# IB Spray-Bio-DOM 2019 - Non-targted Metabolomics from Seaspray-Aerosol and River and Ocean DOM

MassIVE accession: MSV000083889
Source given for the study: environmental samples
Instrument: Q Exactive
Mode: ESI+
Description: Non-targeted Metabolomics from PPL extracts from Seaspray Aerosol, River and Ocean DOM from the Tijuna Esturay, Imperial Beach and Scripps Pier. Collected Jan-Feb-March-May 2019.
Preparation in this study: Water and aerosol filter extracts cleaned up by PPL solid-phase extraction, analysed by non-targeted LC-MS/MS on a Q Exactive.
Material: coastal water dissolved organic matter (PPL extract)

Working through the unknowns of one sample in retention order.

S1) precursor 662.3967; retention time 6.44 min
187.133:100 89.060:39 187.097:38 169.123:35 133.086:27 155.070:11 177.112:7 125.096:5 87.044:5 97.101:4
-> Ranked ion formulas (unconfirmed): C29H60NO15+ 0.86. Top candidate: [M+NH4]+ of C29H56O15. If C29H60NO15+: main product ions: 187.133 C10H19O3+, 187.097 C9H15O4+, 177.112 C8H17O4+, 169.123 C10H17O2+, 155.070 C8H11O3+, 125.096 C8H13O+, 97.101 C7H13+, 89.060 C4H9O2+, 87.044 C4H7O2+. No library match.

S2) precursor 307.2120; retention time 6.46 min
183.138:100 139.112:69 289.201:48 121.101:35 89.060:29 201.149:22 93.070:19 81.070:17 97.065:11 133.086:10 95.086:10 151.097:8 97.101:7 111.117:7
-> Ion C15H31O6+, likely [M+H]+ of C15H30O6; structure open. Estimated probability 1.00.
Assigned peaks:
  289.201 C15H29O5+ (loss of H2O)
  201.149 C11H21O3+ (loss of C4H10O3)
  151.097 C6H15O4+ (loss of C9H16O2)
  139.112 C9H15O+ (loss of C6H16O5)
  121.101 C9H13+ (loss of C6H18O6)
  111.117 C8H15+ (loss of C7H16O6)
  97.101 C7H13+
  97.065 C6H9O+
  95.086 C7H11+
  93.070 C7H9+
  89.060 C4H9O2+
  81.070 C6H9+

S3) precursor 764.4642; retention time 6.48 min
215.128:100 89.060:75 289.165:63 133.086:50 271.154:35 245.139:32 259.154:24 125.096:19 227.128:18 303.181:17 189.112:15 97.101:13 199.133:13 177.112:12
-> Ion C34H70NO17+, likely [M+NH4]+ of C34H66O17; structure open. Estimated probability 0.87.
Assigned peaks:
  303.181 C15H27O6+
  289.165 C14H25O6+
  271.154 C14H23O5+
  259.154 C13H23O5+
  245.139 C12H21O5+
  227.128 C12H19O4+
  215.128 C11H19O4+
  199.133 C11H19O3+
  189.112 C9H17O4+
  177.112 C8H17O4+
  125.096 C8H13O+
  97.101 C7H13+
  89.060 C4H9O2+

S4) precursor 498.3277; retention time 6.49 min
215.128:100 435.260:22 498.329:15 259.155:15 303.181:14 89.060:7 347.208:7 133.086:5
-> Ion C23H48NO10+, likely [M+NH4]+ of C23H44O10; structure open. Estimated probability 0.76.
Assigned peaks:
  498.329 C23H48NO10+ precursor
  435.260 C21H39O9+ (loss of C2H9NO)
  259.155 C13H23O5+
  215.128 C11H19O4+
  89.060 C4H9O2+

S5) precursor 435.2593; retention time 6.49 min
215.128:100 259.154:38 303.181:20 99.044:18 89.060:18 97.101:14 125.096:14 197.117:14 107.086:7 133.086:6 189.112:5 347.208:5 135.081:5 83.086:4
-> Ion C21H39O9+, likely [M+H]+ of C21H38O9; structure open. Estimated probability 0.87.
Possible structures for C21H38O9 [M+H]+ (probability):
  17% O=C1CCCCCCCC(=O)OCCOCCOCCOCCOCCOCCO1 (in silico)
  83% not listed
Assigned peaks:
  347.208 C17H31O7+ (loss of C4H8O2)
  303.181 C15H27O6+ (loss of C6H12O3)
  259.154 C13H23O5+ (loss of C8H16O4)
  215.128 C11H19O4+
  197.117 C11H17O3+
  189.112 C9H17O4+
  135.081 C9H11O+
  125.096 C8H13O+
  107.086 C8H11+
  99.044 C5H7O2+
  97.101 C7H13+
  89.060 C4H9O2+
  83.086 C6H11+

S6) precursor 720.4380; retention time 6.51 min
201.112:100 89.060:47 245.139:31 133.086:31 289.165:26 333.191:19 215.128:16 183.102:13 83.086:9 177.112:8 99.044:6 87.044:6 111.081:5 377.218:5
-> Ion C32H66NO16+, likely [M+NH4]+ of C32H62O16; structure open. Estimated probability 0.89.
Possible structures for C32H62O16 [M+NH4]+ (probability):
  8% O=C(CCCCCCC(=O)OCCOCCOCCOCCOCCOCCO)OCCOCCOCCOCCOCCOCCO (in silico)
  8% O=C(O)CCCCCCC(=O)OCCOCCOCCOCCOCCOCCOCCOCCOCCOCCOCCOCCO (in silico)
  84% not listed
Assigned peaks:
  377.218 C18H33O8+
  333.191 C16H29O7+
  289.165 C14H25O6+
  245.139 C12H21O5+
  215.128 C11H19O4+
  201.112 C10H17O4+
  183.102 C10H15O3+
  177.112 C8H17O4+
  111.081 C7H11O+
  99.044 C5H7O2+
  89.060 C4H9O2+
  87.044 C4H7O2+
  83.086 C6H11+

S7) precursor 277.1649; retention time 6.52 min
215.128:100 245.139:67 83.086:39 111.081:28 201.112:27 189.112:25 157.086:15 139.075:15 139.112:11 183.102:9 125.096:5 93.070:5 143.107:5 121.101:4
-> Tentatively 9-[2-(2-hydroxyethoxy)ethoxy]-9-oxononanoic acid, O=C(O)CCCCCCCC(=O)OCCOCCO or a related isomer (C13H24O6, [M+H]+). Estimated probability 0.51.
Possible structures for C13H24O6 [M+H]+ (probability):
  22% 9-[2-(2-hydroxyethoxy)ethoxy]-9-oxononanoic acid, O=C(O)CCCCCCCC(=O)OCCOCCO
  78% not listed
Assigned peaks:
  245.139 C12H21O5+ (loss of CH4O)
  215.128 C11H19O4+ (loss of C2H6O2)
  201.112 C10H17O4+ (loss of C3H8O2)
  189.112 C9H17O4+ (loss of C4H8O2)
  183.102 C10H15O3+ (loss of C3H10O3)
  157.086 C8H13O3+ (loss of C5H12O3)
  143.107 C8H15O2+ (loss of C5H10O4)
  139.112 C9H15O+ (loss of C4H10O5)
  139.075 C8H11O2+ (loss of C5H14O4)
  125.096 C8H13O+ (loss of C5H12O5)
  121.101 C9H13+ (loss of C4H12O6)
  111.081 C7H11O+ (loss of C6H14O5)
  93.070 C7H9+ (loss of C6H16O6)
  83.086 C6H11+ (loss of C7H14O6)

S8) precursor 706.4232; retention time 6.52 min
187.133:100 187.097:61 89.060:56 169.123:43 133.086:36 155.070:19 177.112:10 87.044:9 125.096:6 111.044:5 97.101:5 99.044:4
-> Ranked ion formulas (unconfirmed): C31H64NO16+ 0.53. Top candidate: [M+NH4]+ of C31H60O16. If C31H64NO16+: fragment formulas: 187.133 C10H19O3+, 187.097 C9H15O4+, 177.112 C8H17O4+, 169.123 C10H17O2+, 155.070 C8H11O3+, 125.096 C8H13O+, 111.044 C6H7O2+, 99.044 C5H7O2+, 97.101 C7H13+, 89.060 C4H9O2+, 87.044 C4H7O2+. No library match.
